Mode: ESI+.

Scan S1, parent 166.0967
79.055:9[C6H7+ (loss of C2H5N3O)] 84.083:14 84.959:5 120.973:7 121.077:9 124.086:55[C6H10N3+ (loss of C2H2O)] 125.036:7 125.089:15 148.080:12 166.096:100[C8H12N3O+ (precursor)]
Call: Ion C8H12N3O+, likely [M+H]+ of C8H11N3O; structure open. A better scan would help confirm this. (p = 0.77). It comes off at 8.2 min.

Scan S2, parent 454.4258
121.100:7[C9H13+] 138.127:12[C9H16N+] 139.110:3 139.129:4 166.120:17 184.133:40[C10H18NO2+] 185.129:4 185.892:3 268.276:2 268.300:7[C18H38N+] 270.317:33[C18H40N+] 271.318:7 338.345:6 408.422:11[C27H54NO+ (loss of CH2O2)] 409.421:4 436.323:5 436.416:100[C28H54NO2+ (loss of H2O)] 437.419:23 438.423:5 452.381:4 454.428:64[C28H56NO3+ (precursor)]
Call: Tentatively 10-(octadecylamino)-10-oxodecanoic acid, CCCCCCCCCCCCCCCCCCNC(=O)CCCCCCCCC(=O)O or a related isomer (C28H55NO3, [M+H]+). Likely class: Fatty Acyls. (p = 0.65). It comes off at 8.2 min.
Ranked candidates for C28H55NO3 [M+H]+: 10-(octadecylamino)-10-oxodecanoic acid, CCCCCCCCCCCCCCCCCCNC(=O)CCCCCCCCC(=O)O 65%; other 35%

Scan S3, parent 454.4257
85.100:3 121.098:3 138.128:10[C9H16N+] 166.121:10 184.133:32[C10H18NO2+] 185.137:7 268.303:4 270.316:30[C18H40N+] 271.318:4 408.420:9[C27H54NO+ (loss of CH2O2)] 436.414:100[C28H54NO2+ (loss of H2O)] 437.374:2 437.418:29 438.425:5 451.377:5 452.392:4 454.425:72[C28H56NO3+ (precursor)]
Call: Tentatively 10-(octadecylamino)-10-oxodecanoic acid, CCCCCCCCCCCCCCCCCCNC(=O)CCCCCCCCC(=O)O or a related isomer (C28H55NO3, [M+H]+). Likely class: Fatty Acyls. (p = 0.67). It comes off at 8.2 min.
Ranked candidates for C28H55NO3 [M+H]+: 10-(octadecylamino)-10-oxodecanoic acid, CCCCCCCCCCCCCCCCCCNC(=O)CCCCCCCCC(=O)O 67%; other 33%

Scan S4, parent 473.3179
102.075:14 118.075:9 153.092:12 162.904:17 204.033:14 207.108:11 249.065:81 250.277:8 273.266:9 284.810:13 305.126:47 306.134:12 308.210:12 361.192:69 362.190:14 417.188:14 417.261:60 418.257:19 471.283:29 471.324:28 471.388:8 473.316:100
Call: Tentative composition C29H46O3P+. A better scan would help confirm this. Some main peaks are unassigned, so the spectrum may be mixed. It comes off at 8.2 min.

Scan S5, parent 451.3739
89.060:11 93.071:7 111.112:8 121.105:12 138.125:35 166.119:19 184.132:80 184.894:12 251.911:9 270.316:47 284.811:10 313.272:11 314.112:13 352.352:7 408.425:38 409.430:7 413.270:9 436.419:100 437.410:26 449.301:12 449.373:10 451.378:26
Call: Tentative composition C26H52NaO4+. This ion alone may not settle the call. Some main peaks are unassigned, so the spectrum may be mixed. It comes off at 8.3 min.

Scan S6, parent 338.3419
81.068:2 83.085:4[C6H11+] 93.071:4[C7H9+] 97.101:4[C7H13+] 100.076:4[C5H10NO+] 107.086:2[C8H11+] 111.081:4[C7H11O+] 111.116:4[C8H15+] 114.089:5 121.100:7[C9H13+] 128.106:3[C7H14NO+] 135.113:3 142.123:3[C8H16NO+] 149.130:3 163.146:2 212.199:2[C13H26NO+] 226.216:2[C14H28NO+] 254.248:3[C16H32NO+ (loss of C6H12)] 303.298:6 321.315:13[C22H41O+ (loss of NH3)] 322.319:4 338.342:100[C22H44NO+ (precursor)]
Call: Tentatively the lipid FA 22:1 amide (C22H43NO, [M+H]+). (p = 0.55). It comes off at 8.3 min.

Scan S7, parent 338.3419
83.085:6[C6H11+] 97.101:5[C7H13+] 100.078:3 107.082:2 109.099:4 111.115:3 114.091:3[C6H12NO+] 121.095:2 128.107:2[C7H14NO+] 135.117:4[C10H15+] 139.109:3 156.137:2[C9H18NO+] 170.153:2[C10H20NO+] 184.174:2 184.887:2 237.218:2 240.235:3 268.260:2 303.303:6[C22H39+ (loss of H2O + NH3)] 321.315:15[C22H41O+ (loss of NH3)] 322.312:2[C21H40NO+ (loss of CH4)] 338.341:100[C22H44NO+ (precursor)]
Call: Ion C22H44NO+, likely [M+H]+ of C22H43NO; structure open. (p = 0.81). It comes off at 8.3 min.

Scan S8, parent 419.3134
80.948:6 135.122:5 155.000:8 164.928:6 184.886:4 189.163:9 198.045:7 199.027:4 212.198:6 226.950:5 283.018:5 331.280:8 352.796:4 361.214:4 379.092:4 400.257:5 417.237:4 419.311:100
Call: Tentative composition C26H43O4+. A better scan would help confirm this. It comes off at 8.3 min.

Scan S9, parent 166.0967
84.042:5 97.065:8[C6H9O+ (loss of C2H3N3)] 107.059:5 108.042:4 124.087:100[C6H10N3+ (loss of C2H2O)] 125.064:5 125.087:14 148.062:4 149.075:4 151.009:4 166.096:71[C8H12N3O+ (precursor)]
Call: Ion C8H12N3O+, likely [M+H]+ of C8H11N3O; structure open. A better scan would help confirm this. (p = 0.79). It comes off at 8.4 min.
Ranked candidates for C8H11N3O [M+H]+: N-(2,5-dimethylpyrimidin-4-yl)acetamide, CC(=O)Nc1nc(C)ncc1C (in silico) 6%; N-(2,6-dimethylpyrimidin-4-yl)acetamide, CC(=O)Nc1cc(C)nc(C)n1 (in silico) 4%; N-(4,6-dimethylpyrimidin-2-yl)acetamide, CC(=O)Nc1nc(C)cc(C)n1 4%; other 86%

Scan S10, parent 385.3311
75.042:4 83.086:7[C6H11+] 110.103:4 111.108:4 121.101:7[C9H13+] 125.100:5 125.138:7 135.116:9[C10H15+] 136.117:4 139.112:9[C9H15O+] 149.131:7[C11H17+] 150.133:5 165.166:4 184.890:6 247.242:27 265.252:12[C18H33O+] 266.269:5 310.693:5 311.255:11[C19H35O3+ (loss of C4H10O)] 311.295:100[C20H39O2+ (loss of C3H6O2)] 312.299:21 338.340:5
Call: Ion C23H45O4+, likely [M+H]+ of C23H44O4; structure open. Likely class: Fatty Acyls. (p = 0.78). It comes off at 8.4 min.

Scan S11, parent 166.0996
84.046:4 120.077:4 122.079:4 123.094:5 124.058:4 124.086:87[C6H10N3+ (loss of C2H2O)] 125.078:7 126.090:4 142.970:6 148.087:11[C8H10N3+ (loss of H2O)] 150.076:5 164.081:4 166.097:100[C8H12N3O+ (precursor)]
Call: Ion C8H12N3O+, likely [M+H]+ of C8H11N3O; structure open. (p = 0.84). It comes off at 8.5 min.
Ranked candidates for C8H11N3O [M+H]+: CC(=O)Nc1ccc(C)c(N)n1 (in silico) 5%; CC(=O)Nc1nc(N)ccc1C (in silico) 5%; other 90%

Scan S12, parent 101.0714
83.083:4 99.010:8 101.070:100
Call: Tentative composition C4H9N2O+. It comes off at 8.5 min.

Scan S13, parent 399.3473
79.053:7[C6H7+] 95.083:7 115.074:8[C6H11O2+] 121.101:12[C9H13+] 135.113:19 137.132:9[C10H17+] 149.132:7[C11H17+] 150.136:7 166.164:7 167.177:8 190.902:10 247.240:54 248.256:7 257.108:7 265.253:48[C18H33O+] 266.252:7 311.222:16 311.295:100[C20H39O2+ (loss of C4H8O2)] 312.296:31 340.881:9 379.241:7 397.335:7
Call: Ion C24H47O4+, likely [M+H]+ of C24H46O4; structure open. Likely class: Fatty Acyls. (p = 0.71). It comes off at 8.6 min.
Ranked candidates for C24H46O4 [M+H]+: 2,2-bis(hydroxymethyl)butyl (Z)-octadec-9-enoate, CCCCCCCCC=CCCCCCCCC(=O)OCC(CC)(CO)CO 19%; 2-(2-ethenoxyethoxy)ethyl octadecanoate, C=COCCOCCOC(=O)CCCCCCCCCCCCCCCCC 8%; butyl 12-acetyloxyoctadecanoate, CCCCCCC(CCCCCCCCCCC(=O)OCCCC)OC(C)=O 4%; other 69%

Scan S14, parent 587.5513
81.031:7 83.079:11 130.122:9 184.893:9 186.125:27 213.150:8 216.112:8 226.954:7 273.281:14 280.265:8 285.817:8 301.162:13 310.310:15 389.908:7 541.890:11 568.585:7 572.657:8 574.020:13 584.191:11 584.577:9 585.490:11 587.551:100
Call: Tentative composition C36H72N2NaO2+. This ion alone may not settle the call. It comes off at 8.7 min.

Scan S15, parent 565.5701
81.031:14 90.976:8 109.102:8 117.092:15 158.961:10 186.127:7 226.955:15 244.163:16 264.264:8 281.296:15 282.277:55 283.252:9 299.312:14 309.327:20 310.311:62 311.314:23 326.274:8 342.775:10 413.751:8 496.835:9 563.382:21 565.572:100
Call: Fragments with one fitting formula: 117.092 C6H13O2+, 109.102 C8H13+. Formula: undetermined. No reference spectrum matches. It comes off at 8.7 min.

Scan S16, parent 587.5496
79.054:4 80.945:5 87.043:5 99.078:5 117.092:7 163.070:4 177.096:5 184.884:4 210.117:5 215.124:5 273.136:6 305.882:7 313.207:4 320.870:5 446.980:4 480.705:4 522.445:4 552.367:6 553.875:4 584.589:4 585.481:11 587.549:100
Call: Tentative composition C36H72N2NaO2+. This ion alone may not settle the call. It comes off at 8.7 min.

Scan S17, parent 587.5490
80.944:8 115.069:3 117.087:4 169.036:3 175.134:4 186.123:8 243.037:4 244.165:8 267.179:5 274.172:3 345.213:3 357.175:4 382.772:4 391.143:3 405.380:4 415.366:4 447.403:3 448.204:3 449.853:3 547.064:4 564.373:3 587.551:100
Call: Tentative composition C36H72N2NaO2+. This ion alone may not settle the call. It comes off at 8.7 min.

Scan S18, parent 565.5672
87.973:8 90.977:7 117.093:7 140.957:8 215.147:9 244.165:9 281.295:26[C18H37N2+] 282.278:63[C18H36NO+] 283.284:26 299.305:31[C18H39N2O+] 304.130:8 309.335:10 310.313:65[C20H40NO+] 310.355:7 311.317:36 326.269:8 327.339:17[C20H43N2O+] 384.733:11 422.029:9 549.533:9[C35H69N2O2+ (loss of CH4)] 563.378:13 565.566:100[C36H73N2O2+ (precursor)]
Call: Tentative composition C36H73N2O2+. (p = 0.74). It comes off at 8.7 min.
Ranked candidates for C36H72N2O2 [M+H]+: N-[2-(hexadecanoylamino)ethyl]octadecanamide, CCCCCCCCCCCCCCCCCC(=O)NCCNC(=O)CCCCCCCCCCCCCCC 31%; N-[4-(hexadecanoylamino)butyl]hexadecanamide, CCCCCCCCCCCCCCCC(=O)NCCCCNC(=O)CCCCCCCCCCCCCCC 11%; other 58%

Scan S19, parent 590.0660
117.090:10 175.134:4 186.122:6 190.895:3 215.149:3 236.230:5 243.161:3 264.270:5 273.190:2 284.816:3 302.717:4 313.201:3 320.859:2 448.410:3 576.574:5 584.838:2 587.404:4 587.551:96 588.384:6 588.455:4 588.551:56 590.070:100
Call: Reads as inorganic or metal-containing ion. A better scan would help confirm this. (p = 0.78). It comes off at 8.8 min.

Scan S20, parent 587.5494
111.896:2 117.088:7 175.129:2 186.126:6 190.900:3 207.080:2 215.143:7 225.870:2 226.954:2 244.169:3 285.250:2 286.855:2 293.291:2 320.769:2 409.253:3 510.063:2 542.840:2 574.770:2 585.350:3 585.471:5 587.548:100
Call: Tentative composition C36H72N2NaO2+. This ion alone may not settle the call. It comes off at 8.8 min.

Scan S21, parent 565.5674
158.967:3 175.131:2 226.953:3 281.292:12 282.168:3 282.279:100[C18H36NO+] 283.283:14 299.306:14[C18H39N2O+] 300.310:5 309.328:14[C20H41N2+] 310.312:95[C20H40NO+] 311.315:19 312.317:4 327.337:19[C20H43N2O+] 328.333:3 563.380:4 565.567:76[C36H73N2O2+ (precursor)]
Call: Likely N-[2-(hexadecanoylamino)ethyl]octadecanamide, CCCCCCCCCCCCCCCCCC(=O)NCCNC(=O)CCCCCCCCCCCCCCC or a close isomer (C36H72N2O2, [M+H]+). (p = 0.72). It comes off at 8.8 min.
Ranked candidates for C36H72N2O2 [M+H]+: N-[2-(hexadecanoylamino)ethyl]octadecanamide, CCCCCCCCCCCCCCCCCC(=O)NCCNC(=O)CCCCCCCCCCCCCCC 72%; other 28%

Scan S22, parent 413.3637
82.940:8 84.091:8 85.063:10[C5H9O+] 97.103:9 107.078:8 121.100:23[C9H13+] 122.094:8 124.116:8 125.094:8 135.118:12[C10H15+] 185.043:10 213.197:9 216.869:8 247.240:21 265.251:52[C18H33O+] 311.295:100[C20H39O2+] 312.296:42 313.300:9 338.256:8 368.340:8 369.792:12 411.316:8
Call: Tentative composition C25H49O4+. Likely class: Fatty Acyls. (p = 0.82). It comes off at 8.8 min.
Ranked candidates for C25H48O4 [M+H]+: 2-(2-prop-2-enoxyethoxy)ethyl octadecanoate, C=CCOCCOCCOC(=O)CCCCCCCCCCCCCCCCC 14%; CCCCCCCCC=CCCCCCCCC(=O)OCC(CO)(CO)CCC (in silico) 4%; other 82%

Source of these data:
Source: Homo sapiens
Mass spectrometer: impact
Clinical group: healthy
Extract: ethanol-water (9:1)
Material: feces
Time: day 18
Method: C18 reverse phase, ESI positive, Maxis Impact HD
Data set: Malawi Legume Study
Keywords: Stool, metabolomics
